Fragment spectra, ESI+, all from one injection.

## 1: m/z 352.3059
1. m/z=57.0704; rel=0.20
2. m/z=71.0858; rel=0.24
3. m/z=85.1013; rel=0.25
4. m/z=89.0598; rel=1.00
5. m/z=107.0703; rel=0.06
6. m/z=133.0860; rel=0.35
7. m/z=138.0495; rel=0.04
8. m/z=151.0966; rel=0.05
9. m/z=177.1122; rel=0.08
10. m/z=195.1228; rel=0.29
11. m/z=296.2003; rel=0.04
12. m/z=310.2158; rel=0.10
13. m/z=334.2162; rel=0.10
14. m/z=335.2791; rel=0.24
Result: Tentatively 2-[2-[2-(2-decoxyethoxy)ethoxy]ethoxy]ethanol, CCCCCCCCCCOCCOCCOCCOCCO or a related isomer (C18H38O5, [M+NH4]+). Likely class: Organooxygen compounds. Confidence 0.56. Eluted at 4.4 min.
Possible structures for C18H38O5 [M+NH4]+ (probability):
2-[2-[2-(2-decoxyethoxy)ethoxy]ethoxy]ethanol, CCCCCCCCCCOCCOCCOCCOCCO 0.56
2-[2-[2-[2-(8-methylnonoxy)ethoxy]ethoxy]ethoxy]ethanol, CC(C)CCCCCCCOCCOCCOCCOCCO 0.08
other 0.36
Peak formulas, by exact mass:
57.0704 = C4H9+
71.0858 = C5H11+
85.1013 = C6H13+
107.0703 = C4H11O3+
151.0966 = C6H15O4+
195.1228 = C8H19O5+
335.2791 = C18H39O5+

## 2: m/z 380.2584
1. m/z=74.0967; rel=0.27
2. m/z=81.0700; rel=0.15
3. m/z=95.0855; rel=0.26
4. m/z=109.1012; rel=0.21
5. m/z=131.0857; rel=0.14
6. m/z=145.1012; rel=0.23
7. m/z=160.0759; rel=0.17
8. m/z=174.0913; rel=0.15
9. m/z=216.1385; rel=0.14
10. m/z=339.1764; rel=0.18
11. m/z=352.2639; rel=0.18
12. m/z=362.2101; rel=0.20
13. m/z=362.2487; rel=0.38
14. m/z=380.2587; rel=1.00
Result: Best ion formula, uncertain: C25H34NO2+. This scan alone may not settle the call. Confidence 0.85. Eluted at 4.5 min.
Peak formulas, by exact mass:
74.0967 = C4H12N+
81.0700 = C6H9+
95.0855 = C7H11+
109.1012 = C8H13+
131.0857 = C10H11+
145.1012 = C11H13+
160.0759 = C10H10NO+
174.0913 = C11H12NO+
216.1385 = C14H18NO+
352.2639 = C24H34NO+
362.2487 = C25H32NO+
380.2587 = precursor

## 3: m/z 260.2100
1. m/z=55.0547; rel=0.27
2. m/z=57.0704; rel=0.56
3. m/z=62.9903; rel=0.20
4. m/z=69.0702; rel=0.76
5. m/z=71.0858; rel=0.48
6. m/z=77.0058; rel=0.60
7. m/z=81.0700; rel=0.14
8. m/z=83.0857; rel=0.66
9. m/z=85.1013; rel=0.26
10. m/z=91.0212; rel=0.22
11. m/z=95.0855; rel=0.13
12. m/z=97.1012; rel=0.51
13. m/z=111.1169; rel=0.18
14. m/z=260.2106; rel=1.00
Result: Small ions: 111.1169 C8H15+, 97.1012 C7H13+, 95.0855 C7H11+, 85.1013 C6H13+, 83.0857 C6H11+, 81.0700 C6H9+, 71.0858 C5H11+, 69.0702 C5H9+, 57.0704 C4H9+, 55.0547 C4H7+. No confident formula. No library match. Eluted at 4.4 min.

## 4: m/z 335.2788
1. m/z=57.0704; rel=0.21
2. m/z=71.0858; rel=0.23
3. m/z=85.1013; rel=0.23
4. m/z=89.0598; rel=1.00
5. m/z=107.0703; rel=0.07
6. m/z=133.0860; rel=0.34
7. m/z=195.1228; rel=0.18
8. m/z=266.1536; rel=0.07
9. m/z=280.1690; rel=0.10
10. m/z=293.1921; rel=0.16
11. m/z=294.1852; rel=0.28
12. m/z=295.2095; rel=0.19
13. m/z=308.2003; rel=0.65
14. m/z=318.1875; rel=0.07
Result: Tentatively 2-[2-[2-(2-decoxyethoxy)ethoxy]ethoxy]ethanol, CCCCCCCCCCOCCOCCOCCOCCO or a related isomer (C18H38O5, [M+H]+). Likely class: Organooxygen compounds. Confidence 0.63. Eluted at 4.4 min.
Possible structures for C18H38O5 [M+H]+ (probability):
2-[2-[2-(2-decoxyethoxy)ethoxy]ethoxy]ethanol, CCCCCCCCCCOCCOCCOCCOCCO 0.63
other 0.37
Peak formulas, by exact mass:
57.0704 = C4H9+
71.0858 = C5H11+
85.1013 = C6H13+
107.0703 = C4H11O3+
195.1228 = C8H19O5+

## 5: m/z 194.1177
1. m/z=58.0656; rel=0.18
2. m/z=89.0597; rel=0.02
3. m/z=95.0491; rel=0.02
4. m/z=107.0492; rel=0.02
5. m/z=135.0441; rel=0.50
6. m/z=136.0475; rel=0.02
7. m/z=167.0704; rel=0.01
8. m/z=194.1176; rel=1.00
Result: Ion C11H16NO2+, likely [M]+ of C11H16NO2; structure open. Confidence 0.88. Eluted at 4.4 min.
Possible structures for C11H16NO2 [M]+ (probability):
(4-carboxyphenyl)methyl-trimethylazanium, C[N+](C)(C)Cc1ccc(C(=O)O)cc1 0.57
(3-carboxyphenyl)methyl-trimethylazanium, C[N+](C)(C)Cc1cccc(C(=O)O)c1 0.06
other 0.37
Peak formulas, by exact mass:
58.0656 = C3H8N+
107.0492 = C7H7O+
135.0441 = C8H7O2+
194.1176 = precursor

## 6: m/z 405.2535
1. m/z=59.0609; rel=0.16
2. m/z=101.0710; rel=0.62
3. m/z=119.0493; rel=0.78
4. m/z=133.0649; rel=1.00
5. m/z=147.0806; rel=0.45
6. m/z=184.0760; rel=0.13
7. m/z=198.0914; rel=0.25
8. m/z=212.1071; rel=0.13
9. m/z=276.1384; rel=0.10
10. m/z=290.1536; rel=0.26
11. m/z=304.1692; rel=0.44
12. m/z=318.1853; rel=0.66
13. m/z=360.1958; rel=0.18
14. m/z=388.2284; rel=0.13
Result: Best ion formula, uncertain: C26H33N2O2+. Confidence 0.89. Eluted at 4.2 min.
Peak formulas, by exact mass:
59.0609 = C2H7N2+
101.0710 = C4H9N2O+
119.0493 = C8H7O+
133.0649 = C9H9O+
147.0806 = C10H11O+
184.0760 = C12H10NO+
198.0914 = C13H12NO+
212.1071 = C14H14NO+
276.1384 = C19H18NO+
290.1536 = C20H20NO+
304.1692 = C21H22NO+
318.1853 = C22H24NO+
360.1958 = C24H26NO2+
388.2284 = C26H30NO2+

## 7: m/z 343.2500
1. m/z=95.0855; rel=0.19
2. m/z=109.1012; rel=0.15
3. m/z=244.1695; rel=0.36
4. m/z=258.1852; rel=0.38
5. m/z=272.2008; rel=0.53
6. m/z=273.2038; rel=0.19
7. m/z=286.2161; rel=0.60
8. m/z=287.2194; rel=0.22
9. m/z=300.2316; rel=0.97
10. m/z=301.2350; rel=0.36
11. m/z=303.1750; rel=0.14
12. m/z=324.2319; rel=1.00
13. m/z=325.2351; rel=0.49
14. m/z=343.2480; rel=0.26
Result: Small ions: 109.1012 C8H13+, 95.0855 C7H11+. No confident formula. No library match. Eluted at 4.4 min.

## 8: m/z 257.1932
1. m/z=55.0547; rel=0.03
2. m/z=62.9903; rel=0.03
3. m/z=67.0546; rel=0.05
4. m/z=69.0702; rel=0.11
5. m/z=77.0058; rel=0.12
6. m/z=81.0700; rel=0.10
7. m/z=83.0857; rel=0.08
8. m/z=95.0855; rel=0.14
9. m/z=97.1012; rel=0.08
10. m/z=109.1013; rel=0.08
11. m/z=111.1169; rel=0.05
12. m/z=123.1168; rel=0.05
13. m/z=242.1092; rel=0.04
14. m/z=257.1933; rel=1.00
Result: Ranked ion formulas (unconfirmed): C15H29OS+ (95% of fragment height). Assuming C15H29OS+: assigned ions: 123.1168 C9H15+, 111.1169 C8H15+, 109.1013 C8H13+, 97.1012 C7H13+, 95.0855 C7H11+, 83.0857 C6H11+, 81.0700 C6H9+, 77.0058 C2H5OS+, 69.0702 C5H9+, 67.0546 C5H7+, 62.9903 CH3OS+, 55.0547 C4H7+. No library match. Eluted at 4.4 min.

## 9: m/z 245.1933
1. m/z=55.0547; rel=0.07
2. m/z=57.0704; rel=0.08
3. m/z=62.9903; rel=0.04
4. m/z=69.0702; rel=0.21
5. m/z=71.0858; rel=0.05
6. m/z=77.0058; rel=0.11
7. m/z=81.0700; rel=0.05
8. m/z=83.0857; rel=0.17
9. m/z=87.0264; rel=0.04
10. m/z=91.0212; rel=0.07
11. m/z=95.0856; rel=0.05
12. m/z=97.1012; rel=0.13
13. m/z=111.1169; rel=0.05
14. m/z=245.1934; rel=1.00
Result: Ion C14H29OS+, likely [M+H]+ of C14H28OS; structure open. Confidence 0.80. Eluted at 4.4 min.
Peak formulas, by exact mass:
55.0547 = C4H7+
57.0704 = C4H9+
62.9903 = CH3OS+
69.0702 = C5H9+
71.0858 = C5H11+
77.0058 = C2H5OS+
81.0700 = C6H9+
83.0857 = C6H11+
87.0264 = C4H7S+
91.0212 = C3H7OS+
95.0856 = C7H11+
97.1012 = C7H13+
111.1169 = C8H15+
245.1934 = precursor

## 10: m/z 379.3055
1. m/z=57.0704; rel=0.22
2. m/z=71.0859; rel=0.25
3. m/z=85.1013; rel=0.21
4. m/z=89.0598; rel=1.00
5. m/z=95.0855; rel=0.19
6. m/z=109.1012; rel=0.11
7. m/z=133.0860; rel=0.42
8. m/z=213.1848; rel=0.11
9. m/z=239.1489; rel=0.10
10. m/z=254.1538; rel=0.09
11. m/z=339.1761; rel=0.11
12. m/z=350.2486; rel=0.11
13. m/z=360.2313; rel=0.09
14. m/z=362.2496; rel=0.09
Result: Ion C20H43O6+, likely [M+H]+ of C20H42O6; structure open. Likely class: Organooxygen compounds. Confidence 0.82. Eluted at 4.4 min.
Possible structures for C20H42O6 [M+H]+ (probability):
2-[2-[2-[2-(2-decoxyethoxy)ethoxy]ethoxy]ethoxy]ethanol, CCCCCCCCCCOCCOCCOCCOCCOCCO 0.20
CCCCCCCC(C)COCCOCCOCCOCCOCCO 0.07
CCCCCCC(C)CCOCCOCCOCCOCCOCCO 0.06
CCCCCC(C)CCCOCCOCCOCCOCCOCCO 0.05
CCC(C)CCCCCCOCCOCCOCCOCCOCCO 0.04
other 0.58
Peak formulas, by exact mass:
57.0704 = C4H9+
71.0859 = C5H11+
85.1013 = C6H13+
89.0598 = C4H9O2+
95.0855 = C7H11+
109.1012 = C8H13+
133.0860 = C6H13O3+
239.1489 = C10H23O6+

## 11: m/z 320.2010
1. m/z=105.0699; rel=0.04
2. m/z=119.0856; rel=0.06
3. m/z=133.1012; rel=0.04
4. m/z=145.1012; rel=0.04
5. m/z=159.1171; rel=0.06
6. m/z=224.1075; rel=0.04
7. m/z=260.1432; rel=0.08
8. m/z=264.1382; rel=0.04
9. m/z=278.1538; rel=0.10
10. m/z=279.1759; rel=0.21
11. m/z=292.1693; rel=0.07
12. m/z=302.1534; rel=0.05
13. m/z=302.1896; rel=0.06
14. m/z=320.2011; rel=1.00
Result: Best ion formula, uncertain: C22H26NO+. Confidence 0.85. Eluted at 4.3 min.
Peak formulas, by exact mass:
105.0699 = C8H9+
119.0856 = C9H11+
133.1012 = C10H13+
145.1012 = C11H13+
159.1171 = C12H15+
224.1075 = C15H14NO+
260.1432 = C19H18N+
264.1382 = C18H18NO+
278.1538 = C19H20NO+
279.1759 = C20H23O+
292.1693 = C20H22NO+
302.1896 = C22H24N+
320.2011 = precursor

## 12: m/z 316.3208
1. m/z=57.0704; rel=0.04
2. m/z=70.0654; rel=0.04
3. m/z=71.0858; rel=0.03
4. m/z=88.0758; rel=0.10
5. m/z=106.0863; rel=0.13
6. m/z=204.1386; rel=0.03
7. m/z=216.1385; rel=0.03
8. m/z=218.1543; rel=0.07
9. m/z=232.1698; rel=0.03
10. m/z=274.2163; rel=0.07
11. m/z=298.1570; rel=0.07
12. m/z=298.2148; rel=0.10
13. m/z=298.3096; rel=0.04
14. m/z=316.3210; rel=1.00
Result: Ion C19H42NO2+, likely [M+H]+ of C19H41NO2; structure open. Eluted at 4.3 min.

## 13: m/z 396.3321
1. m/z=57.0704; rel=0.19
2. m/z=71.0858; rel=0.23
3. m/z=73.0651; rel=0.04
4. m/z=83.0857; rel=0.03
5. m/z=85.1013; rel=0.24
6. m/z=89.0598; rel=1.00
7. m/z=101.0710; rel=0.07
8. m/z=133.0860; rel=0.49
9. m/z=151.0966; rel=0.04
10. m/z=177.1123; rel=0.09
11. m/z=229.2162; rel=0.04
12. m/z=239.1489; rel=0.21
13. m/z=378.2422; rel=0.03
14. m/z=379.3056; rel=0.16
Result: Tentatively 2-[2-[2-[2-(2-decoxyethoxy)ethoxy]ethoxy]ethoxy]ethanol, CCCCCCCCCCOCCOCCOCCOCCOCCO or a related isomer (C20H42O6, [M+NH4]+). Likely class: Organooxygen compounds. Confidence 0.53. Eluted at 4.4 min.
Possible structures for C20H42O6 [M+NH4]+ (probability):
2-[2-[2-[2-(2-decoxyethoxy)ethoxy]ethoxy]ethoxy]ethanol, CCCCCCCCCCOCCOCCOCCOCCOCCO 0.53
CCCCC(C)CCCCOCCOCCOCCOCCOCCO 0.06
CCCCCCC(C)CCOCCOCCOCCOCCOCCO 0.05
CC(C)CCCCCCCOCCOCCOCCOCCOCCO 0.04
CCCCCC(C)CCCOCCOCCOCCOCCOCCO 0.04
other 0.28
Peak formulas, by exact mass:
57.0704 = C4H9+
71.0858 = C5H11+
85.1013 = C6H13+
89.0598 = C4H9O2+
133.0860 = C6H13O3+
151.0966 = C6H15O4+
177.1123 = C8H17O4+
239.1489 = C10H23O6+
379.3056 = C20H43O6+

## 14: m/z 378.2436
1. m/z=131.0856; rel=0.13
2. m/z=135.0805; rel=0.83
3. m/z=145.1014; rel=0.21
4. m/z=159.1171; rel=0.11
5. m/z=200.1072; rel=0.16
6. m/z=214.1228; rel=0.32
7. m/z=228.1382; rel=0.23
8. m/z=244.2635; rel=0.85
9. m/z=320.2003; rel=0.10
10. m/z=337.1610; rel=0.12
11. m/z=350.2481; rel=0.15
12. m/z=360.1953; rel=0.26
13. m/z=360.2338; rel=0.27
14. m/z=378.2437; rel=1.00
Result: Best ion formula, uncertain: C25H32NO2+. This scan alone may not settle the call. Confidence 0.69. Eluted at 4.2 min.
Peak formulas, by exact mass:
131.0856 = C10H11+
135.0805 = C9H11O+
145.1014 = C11H13+
159.1171 = C12H15+
200.1072 = C13H14NO+
214.1228 = C14H16NO+
228.1382 = C15H18NO+
320.2003 = C22H26NO+
350.2481 = C24H32NO+
360.2338 = C25H30NO+
378.2437 = precursor

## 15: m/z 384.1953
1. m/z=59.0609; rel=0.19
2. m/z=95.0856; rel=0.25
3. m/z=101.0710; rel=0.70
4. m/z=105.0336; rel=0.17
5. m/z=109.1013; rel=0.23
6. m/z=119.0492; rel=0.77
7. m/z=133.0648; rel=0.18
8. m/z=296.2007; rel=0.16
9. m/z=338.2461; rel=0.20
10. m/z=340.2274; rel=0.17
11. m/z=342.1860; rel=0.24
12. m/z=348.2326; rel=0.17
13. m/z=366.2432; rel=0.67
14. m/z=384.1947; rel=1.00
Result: Losses from the precursor: C2H2O to 342.1860. Small ions: 109.1013 C8H13+, 101.0710 C4H9N2O+, 95.0856 C7H11+, 59.0609 C2H7N2+. No confident formula. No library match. Eluted at 4.3 min.

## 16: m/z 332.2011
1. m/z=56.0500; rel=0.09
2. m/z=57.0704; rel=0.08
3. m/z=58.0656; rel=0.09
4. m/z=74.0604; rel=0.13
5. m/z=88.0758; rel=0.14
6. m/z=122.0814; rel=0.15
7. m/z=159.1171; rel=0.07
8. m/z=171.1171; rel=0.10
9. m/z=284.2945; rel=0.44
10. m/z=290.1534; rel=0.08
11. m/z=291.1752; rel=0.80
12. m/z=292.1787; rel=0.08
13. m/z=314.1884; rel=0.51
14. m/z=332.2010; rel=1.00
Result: Best ion formula, uncertain: C23H26NO+. Confidence 0.52. Eluted at 4.3 min.
Peak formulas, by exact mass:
56.0500 = C3H6N+
57.0704 = C4H9+
58.0656 = C3H8N+
74.0604 = C3H8NO+
88.0758 = C4H10NO+
159.1171 = C12H15+
171.1171 = C13H15+
290.1534 = C20H20NO+
291.1752 = C21H23O+
332.2010 = precursor

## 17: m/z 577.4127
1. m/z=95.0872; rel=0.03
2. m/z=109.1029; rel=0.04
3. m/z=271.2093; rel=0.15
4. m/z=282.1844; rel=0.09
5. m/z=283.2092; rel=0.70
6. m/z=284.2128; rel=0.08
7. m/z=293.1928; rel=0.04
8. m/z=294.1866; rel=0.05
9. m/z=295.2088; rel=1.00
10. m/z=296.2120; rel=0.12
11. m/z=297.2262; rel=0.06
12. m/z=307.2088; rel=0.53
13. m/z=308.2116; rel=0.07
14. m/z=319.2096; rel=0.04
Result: Best ion formula, uncertain: C30H58NO9+. The selected precursor is its M+1 isotope peak. Eluted at 4.4 min.

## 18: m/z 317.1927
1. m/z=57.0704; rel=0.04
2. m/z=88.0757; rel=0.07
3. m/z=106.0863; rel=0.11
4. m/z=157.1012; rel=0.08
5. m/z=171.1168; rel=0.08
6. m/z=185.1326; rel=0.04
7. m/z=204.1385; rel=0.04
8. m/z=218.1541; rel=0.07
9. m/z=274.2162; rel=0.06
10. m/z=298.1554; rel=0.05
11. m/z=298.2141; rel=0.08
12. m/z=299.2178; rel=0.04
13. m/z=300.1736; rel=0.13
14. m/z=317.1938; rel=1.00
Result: Small ions: 171.1168 C13H15+, 157.1012 C12H13+, 106.0863 C4H12NO2+, 88.0757 C4H10NO+, 57.0704 C4H9+. No confident formula. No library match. Eluted at 4.3 min.

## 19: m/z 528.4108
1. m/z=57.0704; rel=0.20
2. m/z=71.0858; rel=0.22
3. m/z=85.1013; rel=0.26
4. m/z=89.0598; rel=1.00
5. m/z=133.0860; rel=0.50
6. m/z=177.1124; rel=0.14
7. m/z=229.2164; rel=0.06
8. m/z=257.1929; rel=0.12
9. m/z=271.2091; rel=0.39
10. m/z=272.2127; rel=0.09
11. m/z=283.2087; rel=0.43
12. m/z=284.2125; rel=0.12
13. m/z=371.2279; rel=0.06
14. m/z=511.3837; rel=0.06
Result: Tentatively CCCCCCCCCCOCCOCCOCCOCCOCCOCCOCCOCCO or a related isomer (C26H54O9, [M+NH4]+). Likely class: Organooxygen compounds. Confidence 0.68. Eluted at 4.4 min.
Possible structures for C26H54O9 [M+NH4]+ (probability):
CCCCCCCCCCOCCOCCOCCOCCOCCOCCOCCOCCO 0.68
other 0.32
Peak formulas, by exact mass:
57.0704 = C4H9+
71.0858 = C5H11+
85.1013 = C6H13+
89.0598 = C4H9O2+
133.0860 = C6H13O3+
177.1124 = C8H17O4+
229.2164 = C14H29O2+
371.2279 = C16H35O9+
511.3837 = C26H55O9+

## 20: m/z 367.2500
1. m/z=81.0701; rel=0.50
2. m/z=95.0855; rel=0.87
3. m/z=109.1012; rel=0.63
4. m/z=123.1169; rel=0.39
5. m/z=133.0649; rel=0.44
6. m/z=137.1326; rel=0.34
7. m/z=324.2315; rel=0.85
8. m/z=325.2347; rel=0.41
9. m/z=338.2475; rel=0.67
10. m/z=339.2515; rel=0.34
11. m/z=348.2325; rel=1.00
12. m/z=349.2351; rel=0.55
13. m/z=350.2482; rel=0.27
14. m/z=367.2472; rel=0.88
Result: Best ion formula, uncertain: C21H35O5+. This scan alone may not settle the call. Eluted at 4.5 min.

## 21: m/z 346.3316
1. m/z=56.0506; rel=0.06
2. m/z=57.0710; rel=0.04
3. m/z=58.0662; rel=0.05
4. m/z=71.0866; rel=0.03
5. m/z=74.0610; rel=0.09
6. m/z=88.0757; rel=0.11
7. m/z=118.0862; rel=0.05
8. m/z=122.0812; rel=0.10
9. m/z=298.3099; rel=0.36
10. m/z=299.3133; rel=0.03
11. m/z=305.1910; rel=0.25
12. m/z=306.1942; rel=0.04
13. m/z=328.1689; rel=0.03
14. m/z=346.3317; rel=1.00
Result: The ion is C20H44NO3+. This scan alone may not settle the call. Confidence 0.95. Eluted at 4.4 min.
Peak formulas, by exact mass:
71.0866 = C5H11+
74.0610 = C3H8NO+
88.0757 = C4H10NO+
118.0862 = C5H12NO2+
122.0812 = C4H12NO3+
298.3099 = C19H40NO+
346.3317 = precursor

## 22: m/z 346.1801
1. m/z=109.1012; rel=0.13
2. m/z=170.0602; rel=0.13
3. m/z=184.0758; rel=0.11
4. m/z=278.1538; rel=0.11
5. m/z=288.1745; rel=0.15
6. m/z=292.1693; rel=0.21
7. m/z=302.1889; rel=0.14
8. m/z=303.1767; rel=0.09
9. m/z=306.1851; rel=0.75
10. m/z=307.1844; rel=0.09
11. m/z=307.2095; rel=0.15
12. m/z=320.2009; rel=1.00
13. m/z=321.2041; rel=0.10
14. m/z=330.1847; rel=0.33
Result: The ion is C23H24NO2+. This scan alone may not settle the call. Eluted at 4.3 min.

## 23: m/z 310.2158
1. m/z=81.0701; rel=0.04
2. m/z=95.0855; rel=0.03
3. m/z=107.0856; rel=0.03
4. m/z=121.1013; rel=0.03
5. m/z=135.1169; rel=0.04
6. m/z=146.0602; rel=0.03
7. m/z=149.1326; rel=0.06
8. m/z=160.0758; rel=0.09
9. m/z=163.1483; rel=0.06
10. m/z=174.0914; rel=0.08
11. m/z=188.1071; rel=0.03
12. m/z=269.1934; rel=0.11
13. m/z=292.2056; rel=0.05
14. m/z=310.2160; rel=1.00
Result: Best ion formula, uncertain: C21H28NO+. Confidence 0.85. Eluted at 4.3 min.
Peak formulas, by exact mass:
81.0701 = C6H9+
95.0855 = C7H11+
107.0856 = C8H11+
121.1013 = C9H13+
135.1169 = C10H15+
146.0602 = C9H8NO+
149.1326 = C11H17+
160.0758 = C10H10NO+
163.1483 = C12H19+
174.0914 = C11H12NO+
188.1071 = C12H14NO+
292.2056 = C21H26N+
310.2160 = precursor

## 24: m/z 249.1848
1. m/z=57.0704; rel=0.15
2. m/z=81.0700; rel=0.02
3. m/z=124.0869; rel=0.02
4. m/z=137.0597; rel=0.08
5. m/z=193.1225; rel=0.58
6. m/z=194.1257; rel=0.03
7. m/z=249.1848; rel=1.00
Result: [M+H]+ of C16H24O2, probably 3',5'-Bis(tert-butyl)-4'-hydroxyacetophenone, CC(=O)c1cc(C(C)(C)C)c(O)c(C(C)(C)C)c1. Confidence 0.71. Eluted at 4.4 min.
Possible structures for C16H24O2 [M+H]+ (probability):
3',5'-Bis(tert-butyl)-4'-hydroxyacetophenone, CC(=O)c1cc(C(C)(C)C)c(O)c(C(C)(C)C)c1 0.71
methyl 3,5-ditert-butylbenzoate, COC(=O)c1cc(C(C)(C)C)cc(C(C)(C)C)c1 0.06
3,5-ditert-butyl-2-methoxybenzaldehyde, COc1c(C=O)cc(C(C)(C)C)cc1C(C)(C)C 0.04
other 0.19
Peak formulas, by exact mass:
57.0704 = C4H9+ from *C(C)(C)C
137.0597 = C8H9O2+
193.1225 = C12H17O2+ from *c1cc(C(C)=O)cc(C(C)(C)C)c1O
249.1848 = precursor

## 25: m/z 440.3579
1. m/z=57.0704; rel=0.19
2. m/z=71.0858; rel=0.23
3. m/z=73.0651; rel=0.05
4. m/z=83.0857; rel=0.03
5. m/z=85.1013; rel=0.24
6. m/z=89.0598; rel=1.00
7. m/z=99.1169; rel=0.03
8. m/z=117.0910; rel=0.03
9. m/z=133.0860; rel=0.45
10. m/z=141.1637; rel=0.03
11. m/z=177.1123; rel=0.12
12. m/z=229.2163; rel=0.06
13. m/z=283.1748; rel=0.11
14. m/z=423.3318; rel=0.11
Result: Tentatively CCCCCCCCCCOCCOCCOCCOCCOCCOCCO or a related isomer (C22H46O7, [M+NH4]+). Likely class: Organooxygen compounds. Confidence 0.64. Eluted at 4.4 min.
Possible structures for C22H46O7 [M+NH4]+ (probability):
CCCCCCCCCCOCCOCCOCCOCCOCCOCCO 0.64
CC(C)CCCCCCCOCCOCCOCCOCCOCCOCCO 0.06
other 0.30
Peak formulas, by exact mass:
57.0704 = C4H9+
71.0858 = C5H11+
73.0651 = C4H9O+
85.1013 = C6H13+
89.0598 = C4H9O2+
133.0860 = C6H13O3+
177.1123 = C8H17O4+
229.2163 = C14H29O2+
283.1748 = C12H27O7+
423.3318 = C22H47O7+

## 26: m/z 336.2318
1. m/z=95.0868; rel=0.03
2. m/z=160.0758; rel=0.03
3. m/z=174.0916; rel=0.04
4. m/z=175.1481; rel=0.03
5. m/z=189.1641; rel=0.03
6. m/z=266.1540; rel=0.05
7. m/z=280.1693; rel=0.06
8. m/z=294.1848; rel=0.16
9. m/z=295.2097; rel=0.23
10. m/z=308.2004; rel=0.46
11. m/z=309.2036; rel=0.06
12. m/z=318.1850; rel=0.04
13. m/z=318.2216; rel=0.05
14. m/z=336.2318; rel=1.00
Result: Best ion formula, uncertain: C23H30NO+. Confidence 0.86. Eluted at 4.5 min.
Peak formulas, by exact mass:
160.0758 = C10H10NO+
174.0916 = C11H12NO+
175.1481 = C13H19+
189.1641 = C14H21+
266.1540 = C18H20NO+
280.1693 = C19H22NO+
294.1848 = C20H24NO+
308.2004 = C21H26NO+
318.2216 = C23H28N+
336.2318 = precursor

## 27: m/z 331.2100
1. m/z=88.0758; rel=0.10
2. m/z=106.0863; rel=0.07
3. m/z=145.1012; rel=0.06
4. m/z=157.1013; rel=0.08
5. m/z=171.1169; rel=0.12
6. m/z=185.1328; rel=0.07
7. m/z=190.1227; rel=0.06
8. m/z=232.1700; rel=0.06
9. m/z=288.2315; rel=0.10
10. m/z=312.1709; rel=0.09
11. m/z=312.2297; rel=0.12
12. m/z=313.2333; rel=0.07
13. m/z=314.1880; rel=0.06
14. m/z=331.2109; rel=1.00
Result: Small ions: 171.1169 C13H15+, 157.1013 C12H13+, 145.1012 C11H13+, 106.0863 C4H12NO2+, 88.0758 C4H10NO+. No confident formula. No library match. Eluted at 4.5 min.

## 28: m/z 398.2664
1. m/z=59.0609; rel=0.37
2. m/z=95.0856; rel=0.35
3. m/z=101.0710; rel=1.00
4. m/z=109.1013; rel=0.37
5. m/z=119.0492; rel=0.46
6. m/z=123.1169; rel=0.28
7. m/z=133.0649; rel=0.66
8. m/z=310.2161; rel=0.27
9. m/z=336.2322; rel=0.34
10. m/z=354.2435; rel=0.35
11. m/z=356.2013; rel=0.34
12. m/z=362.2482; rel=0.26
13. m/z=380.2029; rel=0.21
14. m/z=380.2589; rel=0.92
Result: Small ions: 123.1169 C9H15+, 109.1013 C8H13+, 101.0710 C4H9N2O+, 95.0856 C7H11+, 59.0609 C2H7N2+. No confident formula. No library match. Eluted at 4.5 min.

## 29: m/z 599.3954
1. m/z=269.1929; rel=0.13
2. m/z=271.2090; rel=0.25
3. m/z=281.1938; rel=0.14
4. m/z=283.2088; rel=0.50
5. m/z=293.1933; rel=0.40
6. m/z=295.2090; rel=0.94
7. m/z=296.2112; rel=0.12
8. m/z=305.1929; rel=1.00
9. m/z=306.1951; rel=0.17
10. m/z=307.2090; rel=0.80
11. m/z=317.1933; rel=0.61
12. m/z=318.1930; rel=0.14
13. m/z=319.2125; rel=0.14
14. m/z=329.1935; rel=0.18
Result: No confident formula. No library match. Eluted at 4.3 min.

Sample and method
Source given for the study: environmental samples
Instrument: Q Exactive
Preparation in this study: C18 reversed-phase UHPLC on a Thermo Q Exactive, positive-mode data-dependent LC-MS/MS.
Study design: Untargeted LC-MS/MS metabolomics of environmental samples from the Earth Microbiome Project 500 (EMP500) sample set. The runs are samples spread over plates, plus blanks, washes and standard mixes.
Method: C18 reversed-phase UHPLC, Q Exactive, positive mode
Project: EMP 500 Metabolomics
